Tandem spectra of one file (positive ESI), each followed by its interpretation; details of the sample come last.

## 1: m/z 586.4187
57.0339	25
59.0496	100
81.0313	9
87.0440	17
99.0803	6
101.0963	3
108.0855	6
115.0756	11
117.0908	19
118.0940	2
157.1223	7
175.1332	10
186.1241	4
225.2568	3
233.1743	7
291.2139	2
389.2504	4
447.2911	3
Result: By mass alone: 157.1223 C9H17O2+, 117.0908 C6H13O2+, 115.0756 C6H11O2+, 99.0803 C6H11O+, 87.0440 C4H7O2+, 59.0496 C3H7O+, 57.0339 C3H5O+. Formula candidates: C32H57N3NaO5+, score 0.11. RT = 9.9 min

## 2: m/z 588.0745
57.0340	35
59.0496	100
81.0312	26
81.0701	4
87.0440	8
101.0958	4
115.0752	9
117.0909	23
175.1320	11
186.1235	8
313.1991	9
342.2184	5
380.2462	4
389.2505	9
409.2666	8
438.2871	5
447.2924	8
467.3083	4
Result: By mass alone: 117.0909 C6H13O2+, 115.0752 C6H11O2+, 87.0440 C4H7O2+, 59.0496 C3H7O+. RT = 10.0 min

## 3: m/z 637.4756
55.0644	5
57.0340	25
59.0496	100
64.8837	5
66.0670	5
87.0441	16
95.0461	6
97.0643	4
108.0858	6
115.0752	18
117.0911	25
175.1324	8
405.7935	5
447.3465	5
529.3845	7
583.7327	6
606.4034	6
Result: By mass alone: 117.0911 C6H13O2+, 115.0752 C6H11O2+, 87.0441 C4H7O2+, 59.0496 C3H7O+, 57.0340 C3H5O+. Formula candidates: C34H66N2NaO7+, score 0.09. RT = 10.7 min

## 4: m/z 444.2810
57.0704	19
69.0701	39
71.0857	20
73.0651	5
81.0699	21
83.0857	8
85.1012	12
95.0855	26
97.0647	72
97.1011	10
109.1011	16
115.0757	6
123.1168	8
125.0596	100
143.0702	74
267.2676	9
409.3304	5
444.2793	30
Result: Best ion formula, uncertain: C20H38N5O6+. This spectrum alone may not be enough to confirm it. (p = 0.52). RT = 9.0 min.
Annotated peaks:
444.2793: C20H38N5O6+ (precursor)
143.0702: C7H11O3+
125.0596: C7H9O2+
123.1168: C9H15+
115.0757: C6H11O2+
109.1011: C8H13+
97.1011: C7H13+
97.0647: C6H9O+
95.0855: C7H11+
85.1012: C6H13+
83.0857: C6H11+
81.0699: C6H9+
73.0651: C4H9O+
71.0857: C5H11+
69.0701: C5H9+
57.0704: C4H9+

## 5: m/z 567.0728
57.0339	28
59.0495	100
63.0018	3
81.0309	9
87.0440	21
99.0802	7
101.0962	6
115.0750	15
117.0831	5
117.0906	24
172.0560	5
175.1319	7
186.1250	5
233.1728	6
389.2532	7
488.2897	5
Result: By mass alone: 117.0906 C6H13O2+, 115.0750 C6H11O2+, 101.0962 C6H13O+, 99.0802 C6H11O+, 87.0440 C4H7O2+, 59.0495 C3H7O+, 57.0339 C3H5O+. Formula candidates: C14H25N4O16P2+, score 0.08. RT = 9.8 min

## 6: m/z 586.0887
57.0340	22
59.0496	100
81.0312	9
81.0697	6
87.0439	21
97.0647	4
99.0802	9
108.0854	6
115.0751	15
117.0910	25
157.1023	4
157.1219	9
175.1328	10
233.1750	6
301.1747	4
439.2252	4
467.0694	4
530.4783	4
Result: By mass alone: 157.1219 C9H17O2+, 117.0910 C6H13O2+, 115.0751 C6H11O2+, 99.0802 C6H11O+, 87.0439 C4H7O2+, 81.0697 C6H9+, 59.0496 C3H7O+. RT = 9.9 min

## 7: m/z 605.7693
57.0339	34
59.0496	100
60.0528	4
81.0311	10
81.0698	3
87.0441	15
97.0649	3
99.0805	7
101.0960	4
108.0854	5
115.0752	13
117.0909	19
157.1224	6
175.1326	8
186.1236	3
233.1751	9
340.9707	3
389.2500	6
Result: By mass alone: 157.1224 C9H17O2+, 117.0909 C6H13O2+, 115.0752 C6H11O2+, 99.0805 C6H11O+, 87.0441 C4H7O2+, 59.0496 C3H7O+, 57.0339 C3H5O+. RT = 10.1 min

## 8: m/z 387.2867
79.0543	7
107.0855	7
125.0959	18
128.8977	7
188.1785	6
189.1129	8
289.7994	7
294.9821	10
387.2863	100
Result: Best ion formula, uncertain: C23H40NaO3+. This ion alone may not settle the call. RT = 9.0 min

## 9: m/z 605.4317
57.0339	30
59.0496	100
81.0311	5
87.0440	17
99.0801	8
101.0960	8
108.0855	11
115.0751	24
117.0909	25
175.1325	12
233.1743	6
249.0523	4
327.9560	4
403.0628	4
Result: By mass alone: 117.0909 C6H13O2+, 115.0751 C6H11O2+, 101.0960 C6H13O+, 99.0801 C6H11O+, 87.0440 C4H7O2+, 59.0496 C3H7O+, 57.0339 C3H5O+. Formula candidates: C38H57N2O4+, score 0.14. RT = 10.1 min

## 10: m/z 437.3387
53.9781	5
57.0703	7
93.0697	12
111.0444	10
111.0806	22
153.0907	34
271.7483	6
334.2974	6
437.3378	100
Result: Best ion formula, uncertain: C28H46NaO2+. This ion alone may not settle the call. (p = 0.67). RT = 9.3 min.
Annotated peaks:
437.3378: C28H46NaO2+ (precursor)
153.0907: C9H13O2+
111.0806: C7H11O+
111.0444: C6H7O2+
93.0697: C7H9+
57.0703: C4H9+

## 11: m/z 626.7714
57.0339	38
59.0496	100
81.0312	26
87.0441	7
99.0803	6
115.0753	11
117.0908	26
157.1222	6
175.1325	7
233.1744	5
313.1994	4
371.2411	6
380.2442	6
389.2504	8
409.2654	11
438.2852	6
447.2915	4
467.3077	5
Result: By mass alone: 157.1222 C9H17O2+, 117.0908 C6H13O2+, 115.0753 C6H11O2+, 99.0803 C6H11O+, 87.0441 C4H7O2+, 59.0496 C3H7O+, 57.0339 C3H5O+. RT = 10.4 min

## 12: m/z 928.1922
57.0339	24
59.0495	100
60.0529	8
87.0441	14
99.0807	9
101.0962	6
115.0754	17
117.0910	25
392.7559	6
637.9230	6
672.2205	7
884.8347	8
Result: By mass alone: 117.0910 C6H13O2+, 115.0754 C6H11O2+, 101.0962 C6H13O+, 99.0807 C6H11O+, 87.0441 C4H7O2+, 59.0495 C3H7O+, 57.0339 C3H5O+. RT = 10.4 min

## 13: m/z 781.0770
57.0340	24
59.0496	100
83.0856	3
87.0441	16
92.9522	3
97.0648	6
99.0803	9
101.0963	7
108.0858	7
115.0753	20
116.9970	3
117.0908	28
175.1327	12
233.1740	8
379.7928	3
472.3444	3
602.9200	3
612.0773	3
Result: By mass alone: 117.0908 C6H13O2+, 115.0753 C6H11O2+, 101.0963 C6H13O+, 99.0803 C6H11O+, 97.0648 C6H9O+, 87.0441 C4H7O2+, 59.0496 C3H7O+. RT = 9.4 min

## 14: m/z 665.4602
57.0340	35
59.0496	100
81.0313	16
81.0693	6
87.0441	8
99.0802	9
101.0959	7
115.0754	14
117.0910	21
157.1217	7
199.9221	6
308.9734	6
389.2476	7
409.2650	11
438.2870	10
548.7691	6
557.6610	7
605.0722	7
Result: By mass alone: 157.1217 C9H17O2+, 117.0910 C6H13O2+, 115.0754 C6H11O2+, 101.0959 C6H13O+, 99.0802 C6H11O+, 87.0441 C4H7O2+, 81.0693 C6H9+, 59.0496 C3H7O+, 57.0340 C3H5O+. RT = 11.0 min

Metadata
Mass spectrometer: Q Exactive
Study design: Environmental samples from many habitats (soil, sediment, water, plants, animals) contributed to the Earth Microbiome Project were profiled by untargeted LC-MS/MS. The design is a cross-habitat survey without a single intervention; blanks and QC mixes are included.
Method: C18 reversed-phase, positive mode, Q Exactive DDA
Run type: blank
Data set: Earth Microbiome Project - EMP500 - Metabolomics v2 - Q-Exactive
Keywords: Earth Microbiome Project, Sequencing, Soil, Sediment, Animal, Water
